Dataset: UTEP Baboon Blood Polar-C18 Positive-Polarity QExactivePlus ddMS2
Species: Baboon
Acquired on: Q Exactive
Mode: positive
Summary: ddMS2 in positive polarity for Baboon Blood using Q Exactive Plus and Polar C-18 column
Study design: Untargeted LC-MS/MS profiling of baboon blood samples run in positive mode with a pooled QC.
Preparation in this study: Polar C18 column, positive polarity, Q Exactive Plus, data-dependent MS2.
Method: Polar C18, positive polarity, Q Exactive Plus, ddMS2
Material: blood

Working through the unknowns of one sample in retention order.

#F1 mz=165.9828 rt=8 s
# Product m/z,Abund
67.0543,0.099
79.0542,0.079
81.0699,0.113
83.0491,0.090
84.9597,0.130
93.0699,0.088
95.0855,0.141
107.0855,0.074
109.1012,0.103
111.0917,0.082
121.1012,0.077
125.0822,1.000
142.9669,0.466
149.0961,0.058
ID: Unassigned.

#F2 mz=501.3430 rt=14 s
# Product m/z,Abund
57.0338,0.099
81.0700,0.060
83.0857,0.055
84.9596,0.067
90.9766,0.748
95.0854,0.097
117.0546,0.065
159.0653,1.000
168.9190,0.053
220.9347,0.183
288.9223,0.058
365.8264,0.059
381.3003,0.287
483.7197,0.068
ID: Fragments with one fitting formula: 159.0653 C7H11O4+, 117.0546 C5H9O3+, 95.0854 C7H11+, 83.0857 C6H11+, 81.0700 C6H9+, 57.0338 C3H5O+.

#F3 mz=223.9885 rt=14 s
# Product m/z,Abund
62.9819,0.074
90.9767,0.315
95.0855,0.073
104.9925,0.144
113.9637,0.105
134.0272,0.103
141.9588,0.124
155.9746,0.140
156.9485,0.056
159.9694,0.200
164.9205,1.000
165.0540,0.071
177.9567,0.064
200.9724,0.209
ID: Reads as inorganic or metal-containing ion.

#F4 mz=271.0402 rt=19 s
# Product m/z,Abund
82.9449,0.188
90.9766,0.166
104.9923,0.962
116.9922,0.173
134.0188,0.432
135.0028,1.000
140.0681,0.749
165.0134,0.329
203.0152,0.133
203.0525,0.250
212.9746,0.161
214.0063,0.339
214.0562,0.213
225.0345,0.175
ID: Mass differences fit CH2O2 to 225.0345, C6H12O6 to 90.9766.

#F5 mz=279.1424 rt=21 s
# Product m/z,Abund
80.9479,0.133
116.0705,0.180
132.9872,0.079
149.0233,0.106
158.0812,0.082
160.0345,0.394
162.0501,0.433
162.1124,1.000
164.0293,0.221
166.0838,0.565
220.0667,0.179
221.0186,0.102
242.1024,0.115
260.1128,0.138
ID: Fragments with one fitting formula: 162.1124 C7H16NO3+, 158.0812 C7H12NO3+, 116.0705 C5H10NO2+.

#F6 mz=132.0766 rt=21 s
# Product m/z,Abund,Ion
68.0495,0.038,
86.0600,0.172,
86.0964,0.034,
87.0263,0.031,
87.0553,0.037,
90.0549,1.000,C3H8NO2+
91.0582,0.030,
114.0663,0.025,
132.0766,0.843,precursor
ID: Likely Creatine, CN(CC(=O)O)C(=N)N (C4H9N3O2, [M+H]+). Class: Carboxylic acids and derivatives.
Chance of each structure for C4H9N3O2 [M+H]+: Creatine, CN(CC(=O)O)C(=N)N 0.88; none of these 0.12

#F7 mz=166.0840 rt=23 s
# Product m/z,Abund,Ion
57.0338,0.287,C3H5O+
62.9819,0.032,
69.0336,0.085,C4H5O+
75.0441,0.344,C3H7O2+
83.0491,0.044,C5H7O+
84.9597,0.560,
87.0440,0.048,C4H7O2+
93.0546,0.120,
102.9702,0.136,
119.0703,0.034,
120.0807,0.045,
120.9807,0.056,
143.9968,0.070,
166.0841,1.000,precursor
ID: Best ion formula, uncertain: C7H13NNaO2+. This ion alone may not settle the call.

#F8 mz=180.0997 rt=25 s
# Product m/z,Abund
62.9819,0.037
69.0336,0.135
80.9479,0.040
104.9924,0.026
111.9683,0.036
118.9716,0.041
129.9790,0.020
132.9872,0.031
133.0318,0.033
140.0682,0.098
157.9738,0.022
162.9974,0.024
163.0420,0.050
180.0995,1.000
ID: Best ion formula, uncertain: C8H15NNaO2+. This ion alone may not settle the call.

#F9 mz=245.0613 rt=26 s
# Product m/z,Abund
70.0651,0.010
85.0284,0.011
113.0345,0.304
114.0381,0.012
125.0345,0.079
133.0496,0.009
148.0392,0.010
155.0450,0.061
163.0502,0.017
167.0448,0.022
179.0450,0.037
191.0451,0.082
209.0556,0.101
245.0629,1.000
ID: No annotation.

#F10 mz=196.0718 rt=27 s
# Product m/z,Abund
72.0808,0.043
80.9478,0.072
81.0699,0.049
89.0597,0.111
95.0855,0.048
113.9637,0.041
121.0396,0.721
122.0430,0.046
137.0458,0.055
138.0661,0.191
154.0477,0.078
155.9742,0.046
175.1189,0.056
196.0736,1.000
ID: Mass differences fit C2H5NO2 to 121.0396. Fragments with one fitting formula: 138.0661 C6H8N3O+, 137.0458 C5H5N4O+, 89.0597 C4H9O2+, 81.0699 C6H9+, 72.0808 C4H10N+. Formula candidates: C8H10N3O3+ (46% of fragment height).

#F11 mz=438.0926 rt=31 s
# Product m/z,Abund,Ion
123.0416,0.186,C5H8NaO2+
176.0657,0.021,
199.0213,0.040,
262.0604,1.000,C12H14ClNNaO2+
263.0638,0.116,
299.0735,0.239,C11H16NaO8+
300.0765,0.025,
438.0921,0.987,precursor
ID: Best ion formula, uncertain: C18H22ClNNaO8+. This ion alone may not settle the call.

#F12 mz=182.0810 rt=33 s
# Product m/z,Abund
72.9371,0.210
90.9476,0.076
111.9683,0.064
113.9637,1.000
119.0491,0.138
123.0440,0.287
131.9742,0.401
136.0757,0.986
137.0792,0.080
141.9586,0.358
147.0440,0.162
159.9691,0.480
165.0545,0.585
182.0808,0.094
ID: The ion is C9H12NO3+. Some main peaks are unassigned, so the spectrum may be mixed.

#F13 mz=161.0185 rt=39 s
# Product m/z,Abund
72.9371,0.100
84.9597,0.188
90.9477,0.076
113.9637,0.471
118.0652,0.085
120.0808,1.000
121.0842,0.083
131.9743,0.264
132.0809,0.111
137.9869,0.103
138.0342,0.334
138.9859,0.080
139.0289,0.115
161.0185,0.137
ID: Reads as inorganic or metal-containing ion.

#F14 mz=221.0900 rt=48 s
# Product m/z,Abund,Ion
72.0444,0.071,C3H6NO+
85.0648,0.061,C5H9O+
90.0550,1.000,C3H8NO2+
90.9766,0.084,
98.0236,0.059,C4H4NO2+
103.0753,0.085,
116.0342,0.162,C4H6NO3+
124.0758,0.083,C7H10NO+
142.0866,0.051,
184.0969,0.236,
202.1074,0.368,
203.1107,0.044,
205.0412,0.084,
221.0898,0.274,precursor
ID: Likely formula C11H12N2O3 ([M+H]+, ion C11H13N2O3+).

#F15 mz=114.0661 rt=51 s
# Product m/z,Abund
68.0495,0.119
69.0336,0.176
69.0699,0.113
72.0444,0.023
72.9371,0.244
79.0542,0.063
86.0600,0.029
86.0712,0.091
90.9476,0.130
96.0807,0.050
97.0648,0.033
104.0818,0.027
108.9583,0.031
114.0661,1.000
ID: Best ion formula, uncertain: C4H8N3O+.
